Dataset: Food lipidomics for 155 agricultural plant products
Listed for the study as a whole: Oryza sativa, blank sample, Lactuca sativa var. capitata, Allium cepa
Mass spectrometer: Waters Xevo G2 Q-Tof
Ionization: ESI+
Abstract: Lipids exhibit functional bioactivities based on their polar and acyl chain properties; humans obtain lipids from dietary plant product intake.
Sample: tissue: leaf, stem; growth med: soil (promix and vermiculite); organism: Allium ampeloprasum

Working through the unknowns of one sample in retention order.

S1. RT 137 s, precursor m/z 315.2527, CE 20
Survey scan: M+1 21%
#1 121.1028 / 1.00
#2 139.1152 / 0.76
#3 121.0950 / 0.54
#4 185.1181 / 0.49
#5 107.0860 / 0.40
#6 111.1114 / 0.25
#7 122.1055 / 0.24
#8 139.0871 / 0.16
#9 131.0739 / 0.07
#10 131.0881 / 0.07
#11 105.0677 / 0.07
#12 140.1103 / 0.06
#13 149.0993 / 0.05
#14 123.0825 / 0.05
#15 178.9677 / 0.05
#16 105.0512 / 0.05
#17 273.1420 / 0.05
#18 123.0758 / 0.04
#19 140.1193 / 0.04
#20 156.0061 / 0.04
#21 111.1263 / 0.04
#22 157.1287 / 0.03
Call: Ion formula C18H35O4+; adduct and structure open. Some main peaks are unassigned, so the spectrum may be mixed.

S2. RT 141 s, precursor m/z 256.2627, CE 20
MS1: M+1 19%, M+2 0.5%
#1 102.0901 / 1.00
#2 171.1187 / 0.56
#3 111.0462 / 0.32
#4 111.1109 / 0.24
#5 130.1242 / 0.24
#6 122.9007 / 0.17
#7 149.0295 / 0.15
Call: Ion formula probably C16H34NO+. A better scan would help confirm this. Some main peaks are unassigned, so the spectrum may be mixed.

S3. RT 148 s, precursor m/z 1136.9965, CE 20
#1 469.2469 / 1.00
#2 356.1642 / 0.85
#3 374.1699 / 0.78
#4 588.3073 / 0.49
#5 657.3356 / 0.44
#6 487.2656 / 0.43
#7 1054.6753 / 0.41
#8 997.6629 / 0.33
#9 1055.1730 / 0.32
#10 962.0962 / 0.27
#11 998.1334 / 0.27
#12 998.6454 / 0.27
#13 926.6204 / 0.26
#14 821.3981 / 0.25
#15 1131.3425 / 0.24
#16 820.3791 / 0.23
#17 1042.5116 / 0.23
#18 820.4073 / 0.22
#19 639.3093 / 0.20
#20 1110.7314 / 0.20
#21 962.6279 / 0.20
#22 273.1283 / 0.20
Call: Reads as multiply charged ion. Another ion of the same compound would help confirm this. The spectrum may be mixed.

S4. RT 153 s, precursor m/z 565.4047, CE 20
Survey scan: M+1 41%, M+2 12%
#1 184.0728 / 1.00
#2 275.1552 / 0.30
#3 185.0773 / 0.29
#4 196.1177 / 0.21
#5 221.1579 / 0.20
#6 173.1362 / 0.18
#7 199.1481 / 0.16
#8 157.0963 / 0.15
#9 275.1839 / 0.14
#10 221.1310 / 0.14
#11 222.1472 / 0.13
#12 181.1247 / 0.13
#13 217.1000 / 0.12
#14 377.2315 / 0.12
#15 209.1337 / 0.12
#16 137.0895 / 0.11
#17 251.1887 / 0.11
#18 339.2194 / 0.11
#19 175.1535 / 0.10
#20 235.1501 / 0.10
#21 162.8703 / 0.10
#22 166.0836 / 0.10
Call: Unknown.

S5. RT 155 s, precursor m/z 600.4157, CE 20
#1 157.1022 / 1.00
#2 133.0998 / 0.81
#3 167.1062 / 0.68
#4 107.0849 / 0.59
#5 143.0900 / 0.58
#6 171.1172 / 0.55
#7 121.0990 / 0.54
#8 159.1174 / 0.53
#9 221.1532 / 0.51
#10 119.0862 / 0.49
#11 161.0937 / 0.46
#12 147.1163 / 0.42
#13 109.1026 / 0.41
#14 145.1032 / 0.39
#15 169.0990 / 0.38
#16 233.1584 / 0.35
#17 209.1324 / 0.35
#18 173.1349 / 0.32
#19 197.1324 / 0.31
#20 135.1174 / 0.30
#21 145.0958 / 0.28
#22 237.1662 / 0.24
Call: Fragments with one fitting formula: 171.1172 C13H15+, 159.1174 C12H15+, 147.1163 C11H15+, 135.1174 C10H15+, 119.0862 C9H11+, 107.0849 C8H11+.

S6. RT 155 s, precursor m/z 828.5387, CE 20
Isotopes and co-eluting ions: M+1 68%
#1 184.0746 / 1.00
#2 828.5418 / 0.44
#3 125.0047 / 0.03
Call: Ion formula probably C44H79NO11P+. A better scan would help confirm this.

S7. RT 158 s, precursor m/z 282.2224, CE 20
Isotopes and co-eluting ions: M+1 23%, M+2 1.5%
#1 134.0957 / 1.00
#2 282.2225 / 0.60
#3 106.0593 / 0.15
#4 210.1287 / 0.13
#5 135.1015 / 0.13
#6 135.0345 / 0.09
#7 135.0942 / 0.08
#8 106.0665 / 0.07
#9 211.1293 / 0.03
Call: Ion C20H28N+, likely [M+H]+ of C20H27N; structure open. Likely class: Benzene and substituted derivatives. A better scan would help confirm this.
Peak assignments: 134.0957 C9H12N+; 210.1287 C15H16N+; 282.2225 C20H28N+ precursor
Candidates for C20H27N [M+H]+, with the chance of each: 29% N-phenyl-4-(2,4,4-trimethylpentan-2-yl)aniline, CC(C)(C)CC(C)(C)c1ccc(Nc2ccccc2)cc1; 3% DBDPA, CC(C)(C)c1ccc(Nc2ccc(C(C)(C)C)cc2)cc1; 68% not listed

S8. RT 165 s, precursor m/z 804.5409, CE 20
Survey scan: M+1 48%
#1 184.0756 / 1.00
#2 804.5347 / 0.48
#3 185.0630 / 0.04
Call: Ion formula probably C42H79NO11P+.
Peak assignments: 184.0756 C12H10NO+; 804.5347 C42H79NO11P+ precursor

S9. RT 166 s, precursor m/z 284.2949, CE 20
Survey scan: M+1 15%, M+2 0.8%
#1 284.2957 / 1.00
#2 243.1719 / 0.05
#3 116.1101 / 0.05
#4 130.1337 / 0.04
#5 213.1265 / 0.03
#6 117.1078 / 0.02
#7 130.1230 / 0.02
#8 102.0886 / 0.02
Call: Ion formula probably C18H38NO+.

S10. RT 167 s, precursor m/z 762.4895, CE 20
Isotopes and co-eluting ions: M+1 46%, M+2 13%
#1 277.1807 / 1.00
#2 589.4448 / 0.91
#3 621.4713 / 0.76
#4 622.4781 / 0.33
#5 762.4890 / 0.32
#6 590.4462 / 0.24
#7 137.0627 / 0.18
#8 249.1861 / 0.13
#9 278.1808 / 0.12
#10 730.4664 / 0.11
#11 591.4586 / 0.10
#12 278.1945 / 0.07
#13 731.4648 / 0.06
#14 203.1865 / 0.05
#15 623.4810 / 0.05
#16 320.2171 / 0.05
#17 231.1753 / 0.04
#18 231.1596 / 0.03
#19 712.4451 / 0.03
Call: A weak lead: PE 34:3;O3, C39H72NO11P, [M+H]+.
Peak assignments: 231.1753 C16H23O+; 249.1861 C16H25O2+; 277.1807 C17H25O3+; 589.4448 C36H61O6+; 591.4586 C36H63O6+; 621.4713 C37H65O7+; 622.4781 C33H69NO7P+; 730.4664 C38H69NO10P+; 762.4890 C39H73NO11P+ precursor

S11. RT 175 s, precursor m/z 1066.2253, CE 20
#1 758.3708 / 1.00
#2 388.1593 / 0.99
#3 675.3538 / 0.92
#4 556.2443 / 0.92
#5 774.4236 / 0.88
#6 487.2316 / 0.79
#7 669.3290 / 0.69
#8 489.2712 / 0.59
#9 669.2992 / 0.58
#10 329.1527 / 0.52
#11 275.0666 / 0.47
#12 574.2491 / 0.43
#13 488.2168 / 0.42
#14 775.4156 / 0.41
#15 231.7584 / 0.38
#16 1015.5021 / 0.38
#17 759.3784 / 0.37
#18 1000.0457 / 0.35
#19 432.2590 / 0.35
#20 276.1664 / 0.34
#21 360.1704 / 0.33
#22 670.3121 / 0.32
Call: Reads as multiply charged ion. Another ion of the same compound would help confirm this. The spectrum may be mixed.

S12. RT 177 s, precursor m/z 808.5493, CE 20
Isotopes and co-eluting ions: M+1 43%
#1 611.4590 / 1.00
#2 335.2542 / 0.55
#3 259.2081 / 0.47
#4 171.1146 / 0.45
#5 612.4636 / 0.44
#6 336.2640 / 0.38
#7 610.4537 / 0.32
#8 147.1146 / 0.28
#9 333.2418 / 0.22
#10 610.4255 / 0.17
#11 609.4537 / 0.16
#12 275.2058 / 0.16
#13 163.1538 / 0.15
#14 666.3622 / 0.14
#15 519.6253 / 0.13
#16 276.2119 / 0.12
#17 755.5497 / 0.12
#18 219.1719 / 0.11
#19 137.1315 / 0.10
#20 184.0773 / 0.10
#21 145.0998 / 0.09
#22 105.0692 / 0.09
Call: Ion formula probably C45H79NO9P+. A better scan would help confirm this.

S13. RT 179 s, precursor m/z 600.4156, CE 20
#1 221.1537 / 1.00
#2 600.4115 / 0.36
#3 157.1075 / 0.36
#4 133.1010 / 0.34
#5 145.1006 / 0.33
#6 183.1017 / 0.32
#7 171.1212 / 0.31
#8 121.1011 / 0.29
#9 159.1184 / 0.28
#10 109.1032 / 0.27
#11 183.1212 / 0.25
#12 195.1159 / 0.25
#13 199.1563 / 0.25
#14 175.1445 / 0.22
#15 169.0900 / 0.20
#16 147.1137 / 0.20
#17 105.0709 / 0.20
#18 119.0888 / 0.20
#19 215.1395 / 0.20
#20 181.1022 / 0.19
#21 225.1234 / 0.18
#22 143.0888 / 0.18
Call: Fragments with one fitting formula: 157.1075 C6H13N4O+, 145.1006 C11H13+, 133.1010 C10H13+, 121.1011 C9H13+.

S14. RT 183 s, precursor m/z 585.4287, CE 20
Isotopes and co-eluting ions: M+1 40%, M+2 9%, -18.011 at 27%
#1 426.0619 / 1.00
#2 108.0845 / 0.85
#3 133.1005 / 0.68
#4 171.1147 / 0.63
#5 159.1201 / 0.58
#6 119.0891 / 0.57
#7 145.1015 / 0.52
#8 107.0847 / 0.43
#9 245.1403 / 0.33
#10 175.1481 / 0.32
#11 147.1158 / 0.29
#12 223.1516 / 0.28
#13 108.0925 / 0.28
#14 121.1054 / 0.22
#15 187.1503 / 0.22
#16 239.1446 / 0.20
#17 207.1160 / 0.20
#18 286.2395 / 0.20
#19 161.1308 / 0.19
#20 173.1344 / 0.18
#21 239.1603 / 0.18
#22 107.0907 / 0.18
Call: Ion formula probably C40H57O3+. Some main peaks are unassigned, so the spectrum may be mixed.

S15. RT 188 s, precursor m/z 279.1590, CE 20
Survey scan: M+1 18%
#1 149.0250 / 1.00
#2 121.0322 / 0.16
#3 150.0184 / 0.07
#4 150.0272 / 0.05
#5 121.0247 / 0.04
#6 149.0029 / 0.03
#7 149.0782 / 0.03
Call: Ion formula C16H23O4+; adduct and structure open. A better scan would help confirm this. Some main peaks are unassigned, so the spectrum may be mixed.
